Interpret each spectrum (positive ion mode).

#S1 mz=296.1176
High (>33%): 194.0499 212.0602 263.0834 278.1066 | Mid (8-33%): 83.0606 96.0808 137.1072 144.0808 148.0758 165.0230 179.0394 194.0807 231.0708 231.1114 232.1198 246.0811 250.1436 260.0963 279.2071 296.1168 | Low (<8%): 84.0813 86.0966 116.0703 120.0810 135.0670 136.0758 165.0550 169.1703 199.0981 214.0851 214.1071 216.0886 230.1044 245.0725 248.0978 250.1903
Tentative composition C12H18N5O2S+. (p = 0.81). It comes off at 130 s.
Annotated peaks: 83.0606 C4H7N2+ | 86.0966 C5H12N+ | 96.0808 C6H10N+ | 120.0810 C8H10N+ | 135.0670 C6H7N4+ | 137.1072 C8H13N2+ | 144.0808 C10H10N+ | 148.0758 C9H10NO+ | 165.0230 C6H5N4S+ | 179.0394 C7H7N4S+ | 194.0499 C7H8N5S+ | 194.0807 C8H10N4O2+• | 212.0602 C7H10N5OS+ (loss of C5H8O) | 216.0886 C10H10N5O+ (loss of C2H8OS) | 231.0708 C11H11N4S+ (loss of CH7NO2) | 231.1114 C11H13N5O+• | 232.1198 C11H14N5O+ (loss of CH4OS) | 246.0811 C11H12N5S+ (loss of CH6O2) | 248.0978 C11H14N5S+ (loss of CH4O2) | 250.1436 C12H18N4O2+• | 260.0963 C12H14N5S+ (loss of 2 H2O) | 263.0834 C11H13N5OS+• | 278.1066 C12H16N5OS+ (loss of H2O) | 296.1168 precursor

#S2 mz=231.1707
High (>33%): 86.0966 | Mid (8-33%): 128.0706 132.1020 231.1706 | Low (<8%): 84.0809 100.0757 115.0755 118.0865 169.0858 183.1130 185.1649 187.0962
Tentatively H-Ile-Val-OH, CCC(C)C(N)C(=O)NC(C(=O)O)C(C)C or a related isomer (C11H22N2O3, [M+H]+). Class: Carboxylic acids and derivatives. (p = 0.55). It comes off at 130 s.
Chance of each structure for C11H22N2O3 [M+H]+: H-Ile-Val-OH, CCC(C)C(N)C(=O)NC(C(=O)O)C(C)C: 0.25 | Leucylvaline, CC(C)CC(N)C(=O)NC(C(=O)O)C(C)C: 0.06 | something else: 0.69
Annotated peaks: 86.0966 C5H12N+ | 128.0706 C6H10NO2+ | 132.1020 C6H14NO2+ (loss of C5H9NO) | 183.1130 C9H15N2O2+ (loss of C2H8O) | 185.1649 C10H21N2O+ (loss of CH2O2) | 231.1706 precursor

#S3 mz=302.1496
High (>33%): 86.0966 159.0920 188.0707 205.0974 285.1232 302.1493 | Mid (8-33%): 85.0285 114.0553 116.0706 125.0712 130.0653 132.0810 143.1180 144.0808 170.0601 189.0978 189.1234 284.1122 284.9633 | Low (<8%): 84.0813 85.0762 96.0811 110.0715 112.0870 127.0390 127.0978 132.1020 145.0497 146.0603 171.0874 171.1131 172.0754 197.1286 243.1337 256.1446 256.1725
Tentatively trp-pro, NC(Cc1c[nH]c2ccccc12)C(=O)N1CCCC1C(=O)O or a related isomer (C16H19N3O3, [M+H]+). A better scan would help confirm this. (p = 0.64). It comes off at 131 s.
Chance of each structure for C16H19N3O3 [M+H]+: trp-pro, NC(Cc1c[nH]c2ccccc12)C(=O)N1CCCC1C(=O)O: 0.44 | something else: 0.56
Annotated peaks: 85.0285 C4H5O2+ | 85.0762 C4H9N2+ | 86.0966 C5H12N+ | 112.0870 C5H10N3+ | 114.0553 C5H8NO2+ | 116.0706 C5H10NO2+ | 125.0712 C6H9N2O+ | 130.0653 C9H8N+ | 132.0810 C9H10N+ | 132.1020 C6H14NO2+ | 143.1180 C7H15N2O+ | 144.0808 C10H10N+ | 159.0920 C10H11N2+ | 170.0601 C11H8NO+ | 171.1131 C8H15N2O2+ | 188.0707 C11H10NO2+ | 197.1286 C10H17N2O2+ | 205.0974 C11H13N2O2+ (loss of C5H7NO) | 256.1446 C15H18N3O+ (loss of CH2O2) | 285.1232 C16H17N2O3+ (loss of NH3) | 302.1493 precursor

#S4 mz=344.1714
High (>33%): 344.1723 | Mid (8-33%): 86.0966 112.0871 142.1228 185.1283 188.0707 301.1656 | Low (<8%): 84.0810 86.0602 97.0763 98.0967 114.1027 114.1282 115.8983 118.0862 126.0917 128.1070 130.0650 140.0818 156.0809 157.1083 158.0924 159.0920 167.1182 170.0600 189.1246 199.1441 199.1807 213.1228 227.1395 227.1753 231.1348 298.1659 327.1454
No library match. Candidate ion formulas, none certain: C17H22N5O3+, score 0.19. Losses from the precursor: HNCO to 301.1656, CH2O2 to 298.1659. Low-mass fragments fit 167.1182 C9H15N2O+, 158.0924 C6H12N3O2+, 157.1083 C6H13N4O+, 142.1228 C8H16NO+, 140.0818 C6H10N3O+, 130.0650 C9H8N+, 128.1070 C7H14NO+, 126.0917 C7H12NO+, 118.0862 C5H12NO2+, 114.1282 C7H16N+, 114.1027 C5H12N3+, 112.0871 C5H10N3+, 98.0967 C6H12N+, 86.0966 C5H12N+, 86.0602 C4H8NO+, 84.0810 C5H10N+. Often a marker: 86.0966 (leucine or isoleucine immonium); isomers are possible. It comes off at 131 s.

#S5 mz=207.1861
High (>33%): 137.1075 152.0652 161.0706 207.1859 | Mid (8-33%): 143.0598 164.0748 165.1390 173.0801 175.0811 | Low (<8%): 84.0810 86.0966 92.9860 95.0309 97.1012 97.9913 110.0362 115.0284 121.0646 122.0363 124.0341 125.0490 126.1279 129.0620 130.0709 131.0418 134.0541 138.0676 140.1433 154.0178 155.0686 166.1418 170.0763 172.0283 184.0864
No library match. No confident formula. Losses from the precursor: C3H6 to 165.1390. Low-mass fragments fit 165.1390 C10H17N2+, 137.1075 C8H13N2+, 126.1279 C8H16N+, 86.0966 C5H12N+. It comes off at 132 s.

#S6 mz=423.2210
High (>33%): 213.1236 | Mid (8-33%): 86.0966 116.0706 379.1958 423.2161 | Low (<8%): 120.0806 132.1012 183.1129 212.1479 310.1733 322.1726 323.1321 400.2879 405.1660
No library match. No confident formula. Low-mass fragments fit 116.0706 C5H10NO2+, 86.0966 C5H12N+. It comes off at 132 s.

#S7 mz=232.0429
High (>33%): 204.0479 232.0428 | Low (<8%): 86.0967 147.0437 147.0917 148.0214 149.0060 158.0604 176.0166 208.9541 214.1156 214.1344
Ion C12H10NO2S+, likely [M+H]+ of C12H9NO2S; structure open. (p = 0.76). It comes off at 136 s.
Chance of each structure for C12H9NO2S [M+H]+: 3-methoxypyrido[2,1-b][1,3]benzothiazol-1-one, COc1cc(=O)n2c(c1)sc1ccccc12: 0.11 | 2-(4-methyl-1,3-thiazol-2-yl)-1-benzofuran-5-ol, Cc1csc(-c2cc3cc(O)ccc3o2)n1: 0.05 | something else: 0.84
Annotated peaks: 176.0166 C9H6NOS+ (loss of C3H4O) | 204.0479 C11H10NOS+ (loss of CO) | 232.0428 precursor

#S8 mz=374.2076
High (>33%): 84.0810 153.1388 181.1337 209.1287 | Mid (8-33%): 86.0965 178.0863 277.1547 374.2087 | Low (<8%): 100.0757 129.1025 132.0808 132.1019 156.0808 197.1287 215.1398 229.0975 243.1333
Ion C20H28N3O4+, likely [M+H]+ of C20H27N3O4; structure open. (p = 0.88). It comes off at 137 s.
Annotated peaks: 84.0810 C5H10N+ | 86.0965 C5H12N+ | 132.0808 C9H10N+ | 132.1019 C6H14NO2+ | 153.1388 C9H17N2+ | 178.0863 C10H12NO2+ | 181.1337 C10H17N2O+ | 209.1287 C11H17N2O2+ | 215.1398 C10H19N2O3+ | 229.0975 C13H13N2O2+ | 277.1547 C15H21N2O3+ (loss of C5H7NO) | 374.2087 precursor

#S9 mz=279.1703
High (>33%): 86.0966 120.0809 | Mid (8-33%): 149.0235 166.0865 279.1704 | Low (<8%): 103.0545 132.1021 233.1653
Tentatively H-Leu-Phe-OH, CC(C)CC(N)C(=O)NC(Cc1ccccc1)C(=O)O or a related isomer (C15H22N2O3, [M+H]+). (p = 0.53). It comes off at 137 s.
Chance of each structure for C15H22N2O3 [M+H]+: H-Leu-Phe-OH, CC(C)CC(N)C(=O)NC(Cc1ccccc1)C(=O)O: 0.53 | H-Ile-Phe, CCC(C)C(N)C(=O)NC(Cc1ccccc1)C(=O)O: 0.06 | something else: 0.41
Annotated peaks: 86.0966 C5H12N+ | 120.0809 C8H10N+ | 149.0235 C8H5O3+ | 166.0865 C9H12NO2+ | 279.1704 precursor

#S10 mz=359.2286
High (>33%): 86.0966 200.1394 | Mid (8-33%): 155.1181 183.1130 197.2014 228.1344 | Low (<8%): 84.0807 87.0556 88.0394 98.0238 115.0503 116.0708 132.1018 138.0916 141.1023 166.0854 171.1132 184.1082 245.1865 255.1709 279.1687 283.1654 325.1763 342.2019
Tentatively Asn-Leu-Ile, CCC(C)C(NC(=O)C(CC(C)C)NC(=O)C(N)CC(N)=O)C(=O)O or a related isomer (C16H30N4O5, [M+H]+). Class: Polypeptides. (p = 0.52). It comes off at 138 s.
Annotated peaks: 86.0966 C5H12N+ | 87.0556 C3H7N2O+ | 132.1018 C6H14NO2+ | 138.0916 C8H12NO+ | 141.1023 C7H13N2O+ | 155.1181 C8H15N2O+ | 183.1130 C9H15N2O2+ | 197.2014 C12H25N2+ | 200.1394 C9H18N3O2+ | 228.1344 C10H18N3O3+ | 245.1865 C12H25N2O3+

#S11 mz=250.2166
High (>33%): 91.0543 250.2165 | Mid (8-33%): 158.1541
Ion C16H28NO+, likely [M]+ of C16H28NO; structure open. Class: Benzene and substituted derivatives. (p = 0.86). It comes off at 138 s.
Chance of each structure for C16H28NO [M]+: C[N+](C)(CCCCCCCO)Cc1ccccc1 (in silico): 0.21 | something else: 0.79
Annotated peaks: 91.0543 C7H7+ | 158.1541 C9H20NO+ (loss of C7H8) | 250.2165 precursor

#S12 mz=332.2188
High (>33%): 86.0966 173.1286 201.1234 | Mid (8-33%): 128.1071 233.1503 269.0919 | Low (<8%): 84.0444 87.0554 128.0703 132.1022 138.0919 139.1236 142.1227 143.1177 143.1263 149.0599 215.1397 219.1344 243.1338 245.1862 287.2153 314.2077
Tentatively Ser-Ile-Leu, CCC(C)C(NC(=O)C(N)CO)C(=O)NC(CC(C)C)C(=O)O or a related isomer (C15H29N3O5, [M+H]+). Class: Carboxylic acids and derivatives. (p = 0.51). It comes off at 139 s.
Chance of each structure for C15H29N3O5 [M+H]+: Ser-Ile-Ile, CCC(C)C(NC(=O)C(NC(=O)C(N)CO)C(C)CC)C(=O)O: 0.16 | Ser-Ile-Leu, CCC(C)C(NC(=O)C(N)CO)C(=O)NC(CC(C)C)C(=O)O: 0.10 | Ser-Leu-Leu, CC(C)CC(NC(=O)C(CC(C)C)NC(=O)C(N)CO)C(=O)O: 0.04 | Ser-Leu-Ile, CCC(C)C(NC(=O)C(CC(C)C)NC(=O)C(N)CO)C(=O)O: 0.04 | something else: 0.66
Annotated peaks: 86.0966 C5H12N+ | 87.0554 C3H7N2O+ | 128.1071 C7H14NO+ | 132.1022 C6H14NO2+ | 149.0599 C9H9O2+ | 173.1286 C8H17N2O2+ | 201.1234 C9H17N2O3+ | 219.1344 C9H19N2O4+ | 233.1503 C10H21N2O4+ (loss of C5H9NO)

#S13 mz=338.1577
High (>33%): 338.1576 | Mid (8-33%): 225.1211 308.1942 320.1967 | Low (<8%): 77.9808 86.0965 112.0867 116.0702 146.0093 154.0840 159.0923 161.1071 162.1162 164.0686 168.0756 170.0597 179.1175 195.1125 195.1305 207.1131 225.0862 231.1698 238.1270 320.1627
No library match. No confident formula. Low-mass fragments fit 161.1071 C10H13N2+, 159.0923 C10H11N2+, 116.0702 C5H10NO2+, 112.0867 C5H10N3+, 86.0965 C5H12N+. It comes off at 140 s.

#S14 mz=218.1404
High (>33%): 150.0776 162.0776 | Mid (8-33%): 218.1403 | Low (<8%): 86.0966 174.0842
[M+H]+ of C11H15N5; best candidate, uncertain: 9-methyl-N-(3-methylbut-2-enyl)purin-6-amine, CC(C)=CCNc1ncnc2c1ncn2C. (p = 0.51). It comes off at 140 s.
Chance of each structure for C11H15N5 [M+H]+: 9-methyl-N-(3-methylbut-2-enyl)purin-6-amine, CC(C)=CCNc1ncnc2c1ncn2C: 0.51 | CC(C)=CCNc1ncnc2c1cnn2C: 0.07 | 7-methyl-N-(3-methylbut-2-enyl)purin-6-amine, CC(C)=CCNc1ncnc2ncn(C)c12: 0.07 | something else: 0.35
Annotated peaks: 150.0776 C6H8N5+ (loss of C5H8) | 162.0776 C7H8N5+ (loss of C4H8) | 218.1403 precursor

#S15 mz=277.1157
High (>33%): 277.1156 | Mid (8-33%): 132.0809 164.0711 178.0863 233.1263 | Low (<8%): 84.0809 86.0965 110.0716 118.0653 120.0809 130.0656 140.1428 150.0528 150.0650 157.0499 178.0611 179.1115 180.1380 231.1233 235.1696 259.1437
Ion C12H18N2NaO4+, likely [M+Na]+ of C12H18N2O4; structure open. (p = 0.73). It comes off at 141 s.
Annotated peaks: 84.0809 C5H10N+ | 86.0965 C5H12N+ | 118.0653 C8H8N+ | 120.0809 C8H10N+ | 130.0656 C9H8N+ | 132.0809 C9H10N+ | 150.0528 C6H9NNaO2+ | 157.0499 C7H9O4+ | 164.0711 C9H10NO2+ | 178.0863 C10H12NO2+ (loss of C2H6NNaO2) | 180.1380 C11H18NO+ (loss of CNNaO3) | 233.1263 C11H18N2NaO2+ (loss of CO2) | 277.1156 precursor

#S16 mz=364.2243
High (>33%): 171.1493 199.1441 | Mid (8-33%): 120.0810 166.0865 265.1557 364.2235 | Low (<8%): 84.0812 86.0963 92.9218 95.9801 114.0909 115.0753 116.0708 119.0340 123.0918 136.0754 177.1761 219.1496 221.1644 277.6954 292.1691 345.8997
Likely Val-Val-Phe, CC(C)C(N)C(=O)NC(C(=O)NC(Cc1ccccc1)C(=O)O)C(C)C or a close isomer (C19H29N3O4, [M+H]+). (p = 0.74). It comes off at 142 s.
Chance of each structure for C19H29N3O4 [M+H]+: Val-Val-Phe, CC(C)C(N)C(=O)NC(C(=O)NC(Cc1ccccc1)C(=O)O)C(C)C: 0.74 | something else: 0.26
Annotated peaks: 120.0810 C8H10N+ | 166.0865 C9H12NO2+ | 171.1493 C9H19N2O+ | 199.1441 C10H19N2O2+ | 265.1557 C14H21N2O3+ (loss of C5H9NO) | 364.2235 precursor

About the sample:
Organism: Amycolatopsis
Instrument: Q-Exactive
Study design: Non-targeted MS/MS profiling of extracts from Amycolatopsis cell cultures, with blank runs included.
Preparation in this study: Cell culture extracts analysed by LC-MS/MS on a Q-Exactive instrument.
Sample metadata: method: Q-Exactive LC-MS/MS; material: cell culture extract
Title: Amycolatopsis Extracts
Accession: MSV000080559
